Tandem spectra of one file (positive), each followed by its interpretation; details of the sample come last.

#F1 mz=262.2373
56.0498 27 C3H6N+
57.0703 21 C4H9+
58.0654 21 C3H8N+
64.9777 16
74.0602 70 C3H8NO+
85.1012 14
86.0599 15
88.0759 101 C4H10NO+
122.0810 73 C4H12NO3+
124.0194 13
200.8593 14
214.2165 421 C13H28NO+ (CH4O2 lost)
215.2189 13
262.2372 999 C14H32NO3+ precursor
[M+H]+ of C14H31NO3; a weak lead is N,N-bis(2-hydroxyethyl)decan-1-amine oxide, CCCCCCCCCC[N+]([O-])(CCO)CCO or something close to it. (p = 0.51). RT = 2.2 min.
Possible structures for C14H31NO3 [M+H]+ (probability): N,N-bis(2-hydroxyethyl)decan-1-amine oxide, CCCCCCCCCC[N+]([O-])(CCO)CCO, p=38% | other, p=62%

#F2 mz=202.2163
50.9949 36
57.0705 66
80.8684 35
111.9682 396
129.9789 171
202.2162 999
Ion formula probably C12H28NO+. RT = 2.2 min

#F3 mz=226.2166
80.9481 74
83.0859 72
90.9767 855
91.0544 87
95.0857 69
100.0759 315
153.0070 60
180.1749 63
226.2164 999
Composition C14H28NO+; not identified further. This scan alone may not settle the call. RT = 2.2 min

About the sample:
Instrument: Q Exactive
Run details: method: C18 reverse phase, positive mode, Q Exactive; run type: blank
Dataset: CMI - SEED - Cecum Metabolomics
